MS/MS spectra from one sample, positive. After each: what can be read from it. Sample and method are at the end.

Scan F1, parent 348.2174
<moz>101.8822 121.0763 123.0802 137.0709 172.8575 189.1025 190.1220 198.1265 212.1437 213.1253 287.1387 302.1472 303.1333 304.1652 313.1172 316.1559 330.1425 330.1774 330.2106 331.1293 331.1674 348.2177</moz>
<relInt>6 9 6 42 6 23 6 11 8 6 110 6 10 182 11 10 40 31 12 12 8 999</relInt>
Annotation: Tentative composition C20H30NO4+. This scan alone may not settle the call. Retention 203 s.

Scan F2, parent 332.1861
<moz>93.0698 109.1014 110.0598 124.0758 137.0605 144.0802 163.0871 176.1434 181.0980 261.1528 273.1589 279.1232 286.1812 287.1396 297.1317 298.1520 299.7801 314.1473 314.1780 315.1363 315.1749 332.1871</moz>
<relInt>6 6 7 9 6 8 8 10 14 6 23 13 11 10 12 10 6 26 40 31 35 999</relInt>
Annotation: Mass differences fit CH2O2 to 286.1812. By mass alone: 144.0802 C10H10N+, 124.0758 C7H10NO+, 110.0598 C6H8NO+, 109.1014 C8H13+, 93.0698 C7H9+. Formula: undetermined. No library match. Retention 210 s.

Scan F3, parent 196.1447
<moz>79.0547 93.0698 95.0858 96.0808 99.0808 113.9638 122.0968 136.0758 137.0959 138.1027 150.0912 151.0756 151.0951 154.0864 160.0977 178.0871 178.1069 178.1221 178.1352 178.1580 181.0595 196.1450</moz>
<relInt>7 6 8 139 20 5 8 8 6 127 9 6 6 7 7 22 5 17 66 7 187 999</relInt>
<annotation>"" "" "C7H11+" "C6H10N+" "C6H11O+ (C4H7N3 lost)" "" "C8H12N+ (C2H6N2O lost)" "C8H10NO+ (C2H8N2 lost)" "" "C7H12N3+ (C3H6O lost)" "C9H12NO+ (CH6N2 lost)" "" "" "" "" "" "" "" "" "" "" "C10H18N3O+ (precursor)"</annotation>
Annotation: Tentative composition C10H18N3O+. This ion alone may not settle the call. Retention 209 s.

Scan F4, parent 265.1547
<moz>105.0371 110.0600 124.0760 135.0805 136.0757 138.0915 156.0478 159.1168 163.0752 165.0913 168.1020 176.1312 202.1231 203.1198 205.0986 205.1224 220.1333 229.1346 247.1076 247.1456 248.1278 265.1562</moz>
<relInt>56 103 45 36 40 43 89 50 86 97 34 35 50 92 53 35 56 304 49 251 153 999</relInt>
<annotation>"" "C6H8NO+" "C7H10NO+" "C9H11O+" "C8H10NO+" "C8H12NO+" "" "C12H15+" "C10H11O2+" "C10H13O2+" "C9H14NO2+ (C5H7NO lost)" "C11H16N2+•" "C13H16NO+ (CH5NO2 lost)" "" "" "C13H17O2+ (CH4N2O lost)" "C13H18NO2+ (CH3NO lost)" "" "" "" "C14H18NO3+ (NH3 lost)" "C14H21N2O3+ (precursor)"</annotation>
Annotation: Composition C14H21N2O3+; not identified further. Retention 219 s.

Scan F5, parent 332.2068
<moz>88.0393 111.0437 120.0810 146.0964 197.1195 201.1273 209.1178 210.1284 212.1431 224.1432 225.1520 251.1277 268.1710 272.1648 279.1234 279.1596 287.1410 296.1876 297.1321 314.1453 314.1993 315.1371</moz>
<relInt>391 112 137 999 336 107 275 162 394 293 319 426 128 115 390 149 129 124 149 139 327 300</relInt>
<annotation>"C3H6NO2+" "C6H7O2+" "C8H10N+" "C10H12N+" "C14H15N+•" "C14H17O+" "" "" "C15H18N+" "" "" "C14H19O4+ (C2H11NO2 lost)" "" "" "" "C16H23O4+ (2 H2O + NH3 lost)" "" "" "" "" "" ""</annotation>
Annotation: Likely formula C16H29NO6 ([M+H]+, ion C16H30NO6+). This scan alone may not settle the call. Retention 222 s.

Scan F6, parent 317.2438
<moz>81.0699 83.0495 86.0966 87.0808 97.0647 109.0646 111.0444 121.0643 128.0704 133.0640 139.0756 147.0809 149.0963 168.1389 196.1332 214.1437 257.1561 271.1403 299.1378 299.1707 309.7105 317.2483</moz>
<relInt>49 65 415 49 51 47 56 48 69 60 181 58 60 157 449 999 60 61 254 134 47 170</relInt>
<annotation>"C6H9+" "C5H7O+" "C5H12N+" "C5H11O+" "C6H9O+" "C7H9O+" "C6H7O2+" "C8H9O+" "C6H10NO2+" "C9H9O+" "C8H11O2+" "C10H11O+" "C10H13O+" "C10H18NO+" "" "C11H20NO3+" "" "" "" "" "" ""</annotation>
Annotation: Likely formula C16H32N2O4 ([M+H]+, ion C16H33N2O4+). This scan alone may not settle the call. Retention 213 s.
Chance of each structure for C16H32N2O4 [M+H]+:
O=C(CCCCC(=O)NCCCCCO)NCCCCCO (in silico): 12%
not listed: 88%

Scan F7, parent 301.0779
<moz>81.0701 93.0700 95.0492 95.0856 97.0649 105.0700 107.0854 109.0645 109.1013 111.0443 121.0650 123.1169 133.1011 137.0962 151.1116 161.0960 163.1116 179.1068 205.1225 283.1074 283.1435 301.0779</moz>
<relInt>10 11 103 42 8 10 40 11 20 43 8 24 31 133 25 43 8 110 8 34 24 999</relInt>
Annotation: By mass alone: 137.0962 C9H13O+, 121.0650 C8H9O+, 111.0443 C6H7O2+, 109.0645 C7H9O+, 107.0854 C8H11+, 105.0700 C8H9+, 97.0649 C6H9O+, 95.0856 C7H11+, 95.0492 C6H7O+, 93.0700 C7H9+, 81.0701 C6H9+. Formula candidates: C13H18ClN2O2S+, score 0.08. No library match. Retention 215 s.

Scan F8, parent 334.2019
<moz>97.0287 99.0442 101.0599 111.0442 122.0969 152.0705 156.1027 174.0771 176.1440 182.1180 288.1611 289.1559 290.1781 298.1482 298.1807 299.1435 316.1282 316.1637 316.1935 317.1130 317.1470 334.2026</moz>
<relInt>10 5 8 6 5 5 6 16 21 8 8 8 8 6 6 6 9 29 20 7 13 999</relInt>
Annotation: Tentative composition C19H28NO4+. This scan alone may not settle the call. Retention 217 s.

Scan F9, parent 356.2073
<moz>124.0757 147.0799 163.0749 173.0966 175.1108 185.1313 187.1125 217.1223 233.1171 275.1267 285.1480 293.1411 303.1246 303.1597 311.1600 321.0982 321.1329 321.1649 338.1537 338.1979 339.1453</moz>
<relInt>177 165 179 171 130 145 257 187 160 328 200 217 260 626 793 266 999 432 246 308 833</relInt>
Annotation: Tentative composition C18H30NO6+. Retention 206 s.

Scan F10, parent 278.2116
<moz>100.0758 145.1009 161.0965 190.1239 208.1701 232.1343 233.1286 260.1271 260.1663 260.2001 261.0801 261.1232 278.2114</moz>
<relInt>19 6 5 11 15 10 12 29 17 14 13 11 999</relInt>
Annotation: Mass differences fit H2O to 260.2001. By mass alone: 145.1009 C11H13+, 100.0758 C5H10NO+. Formula: undetermined. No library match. Retention 216 s.

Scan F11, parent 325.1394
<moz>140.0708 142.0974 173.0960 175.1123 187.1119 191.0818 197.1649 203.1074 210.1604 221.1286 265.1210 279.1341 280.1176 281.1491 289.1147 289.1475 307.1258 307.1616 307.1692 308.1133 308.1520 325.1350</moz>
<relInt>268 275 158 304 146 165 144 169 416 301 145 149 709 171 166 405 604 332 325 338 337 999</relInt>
<annotation>"C7H10NO2+" "" "C12H13O+" "C12H15O+" "C13H15O+" "C10H11N2O2+" "" "C13H15O2+" "" "C12H17N2O2+" "" "C14H19N2O4+ (CH2O2 lost)" "C14H18NO5+ (CH3NO lost)" "C14H21N2O4+ (CO2 lost)" "" "" "" "" "" "C15H18NO6+ (NH3 lost)" "" ""</annotation>
Annotation: Tentative composition C15H21N2O6+. Retention 208 s.

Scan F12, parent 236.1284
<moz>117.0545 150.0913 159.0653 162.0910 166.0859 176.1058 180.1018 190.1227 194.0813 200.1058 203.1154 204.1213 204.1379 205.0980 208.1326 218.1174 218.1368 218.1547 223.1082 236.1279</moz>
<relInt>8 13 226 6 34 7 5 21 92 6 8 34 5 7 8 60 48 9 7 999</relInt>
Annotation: Tentative composition C13H18NO3+. Retention 214 s.

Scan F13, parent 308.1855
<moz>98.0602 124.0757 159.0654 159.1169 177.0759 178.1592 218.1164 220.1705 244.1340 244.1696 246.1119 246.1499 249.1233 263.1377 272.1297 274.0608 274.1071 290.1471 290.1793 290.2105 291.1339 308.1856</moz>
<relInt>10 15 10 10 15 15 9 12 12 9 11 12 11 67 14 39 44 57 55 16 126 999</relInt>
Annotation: Composition C17H26NO4+; not identified further. This scan alone may not settle the call. Retention 202 s.

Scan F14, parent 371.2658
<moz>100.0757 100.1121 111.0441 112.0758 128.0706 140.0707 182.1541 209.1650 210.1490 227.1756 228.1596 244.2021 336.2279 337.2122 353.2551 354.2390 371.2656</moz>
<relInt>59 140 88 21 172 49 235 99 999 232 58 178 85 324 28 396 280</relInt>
<annotation>"C5H10NO+ from *CCCCC(N)=O" "C6H14N+" "C6H7O2+" "" "C6H10NO2+ from *C(=O)CCCCC(N)=O" "C7H10NO2+" "C11H20NO+" "C12H21N2O+" "C12H20NO2+" "C12H23N2O2+ from *CCCCCCNC(=O)CCCCC(N)=O" "C12H22NO3+" "C12H26N3O2+ from *NCCCCCCNC(=O)CCCCC(N)=O" "C18H30N3O3+ (H2O + NH3 lost)" "" "" "C18H32N3O4+ (NH3 lost)" "C18H35N4O4+ (precursor)"</annotation>
Annotation: Likely N'-[6-[(6-amino-6-oxohexanoyl)amino]hexyl]hexanediamide, NC(=O)CCCCC(=O)NCCCCCCNC(=O)CCCCC(N)=O (C18H34N4O4, [M+H]+). Retention 205 s.
Chance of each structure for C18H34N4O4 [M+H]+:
N'-[6-[(6-amino-6-oxohexanoyl)amino]hexyl]hexanediamide, NC(=O)CCCCC(=O)NCCCCCCNC(=O)CCCCC(N)=O: 76%
not listed: 24%

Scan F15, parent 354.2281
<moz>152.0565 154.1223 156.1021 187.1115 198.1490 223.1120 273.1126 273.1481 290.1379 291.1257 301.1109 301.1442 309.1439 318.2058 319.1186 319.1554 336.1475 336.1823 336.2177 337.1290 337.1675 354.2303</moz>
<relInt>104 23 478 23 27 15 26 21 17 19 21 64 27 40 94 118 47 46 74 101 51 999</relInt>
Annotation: Mass differences fit H2O to 336.2177. Formula candidates: C19H32NO5+, score 0.64. If right, neutral C19H31NO5, [M+H]+. Assuming C19H32NO5+: main product ions: 336.2177 C19H30NO4+, 318.2058 C19H28NO3+, 273.1481 C17H21O3+, 198.1490 C11H20NO2+, 187.1115 C13H15O+, 156.1021 C8H14NO2+, 154.1223 C9H16NO+. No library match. Retention 220 s.

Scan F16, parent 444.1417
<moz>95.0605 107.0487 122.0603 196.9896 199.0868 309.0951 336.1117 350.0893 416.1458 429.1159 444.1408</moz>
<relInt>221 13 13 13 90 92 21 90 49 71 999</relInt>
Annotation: Mass differences fit CO to 416.1458. By mass alone: 122.0603 C7H8NO+, 95.0605 C5H7N2+. Formula: undetermined. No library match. Retention 201 s.

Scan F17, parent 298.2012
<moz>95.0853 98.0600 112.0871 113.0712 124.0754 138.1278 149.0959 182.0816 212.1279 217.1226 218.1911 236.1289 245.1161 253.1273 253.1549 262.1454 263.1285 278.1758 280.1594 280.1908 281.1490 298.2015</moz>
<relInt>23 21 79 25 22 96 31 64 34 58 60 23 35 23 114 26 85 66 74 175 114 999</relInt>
<annotation>"C7H11+" "C5H8NO+" "" "" "C7H10NO+" "C9H16N+" "C10H13O+" "C9H12NO3+" "C11H18NO3+ (C5H10O lost)" "C14H17O2+ (C2H11NO2 lost)" "C15H24N+ (CH4O4 lost)" "C13H18NO3+ (C3H10O lost)" "" "" "" "" "" "" "" "C16H26NO3+ (H2O lost)" "" "C16H28NO4+ (precursor)"</annotation>
Annotation: Tentative composition C16H28NO4+. Retention 209 s.

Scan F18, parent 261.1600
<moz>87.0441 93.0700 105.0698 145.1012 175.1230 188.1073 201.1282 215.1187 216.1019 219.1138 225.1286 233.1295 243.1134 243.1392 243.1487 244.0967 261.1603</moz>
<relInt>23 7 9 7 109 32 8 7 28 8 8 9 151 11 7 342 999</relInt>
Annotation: Likely formula C15H20N2O2 ([M+H]+, ion C15H21N2O2+). Retention 214 s.

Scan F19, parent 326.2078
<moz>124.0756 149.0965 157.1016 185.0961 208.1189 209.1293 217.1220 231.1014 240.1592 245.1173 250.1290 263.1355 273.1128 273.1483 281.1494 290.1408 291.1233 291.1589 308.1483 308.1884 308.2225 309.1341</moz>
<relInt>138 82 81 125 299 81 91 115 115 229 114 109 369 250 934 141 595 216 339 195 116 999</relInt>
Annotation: Mass differences fit C2H7N to 281.1494. By mass alone: 157.1016 C12H13+, 149.0965 C10H13O+, 124.0756 C7H10NO+. Formula: undetermined. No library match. Retention 222 s.

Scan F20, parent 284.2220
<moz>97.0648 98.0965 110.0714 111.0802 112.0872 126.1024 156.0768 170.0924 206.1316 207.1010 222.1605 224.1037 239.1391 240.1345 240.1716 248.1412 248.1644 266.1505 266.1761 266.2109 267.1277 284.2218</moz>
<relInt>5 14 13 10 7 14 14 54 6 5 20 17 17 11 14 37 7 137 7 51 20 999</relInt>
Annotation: Composition C16H30NO3+; not identified further. This scan alone may not settle the call. Retention 210 s.

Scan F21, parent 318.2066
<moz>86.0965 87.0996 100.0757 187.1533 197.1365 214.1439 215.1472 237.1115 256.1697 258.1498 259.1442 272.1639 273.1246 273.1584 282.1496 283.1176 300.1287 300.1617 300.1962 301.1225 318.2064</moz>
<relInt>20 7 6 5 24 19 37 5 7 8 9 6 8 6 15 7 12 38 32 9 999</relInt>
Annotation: Tentative composition C19H28NO3+. This scan alone may not settle the call. Retention 211 s.

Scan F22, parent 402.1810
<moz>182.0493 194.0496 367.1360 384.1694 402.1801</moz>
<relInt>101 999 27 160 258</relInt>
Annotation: Mass differences fit H2O to 384.1694. Formula: undetermined. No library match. Retention 212 s.

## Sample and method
Source given for the study: environmental samples
Acquired on: Q Exactive
Material: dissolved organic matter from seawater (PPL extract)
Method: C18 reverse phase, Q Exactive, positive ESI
Extract: solid phase extraction (PPL), methanol
Title: Lab ETNP 2017 and 2018
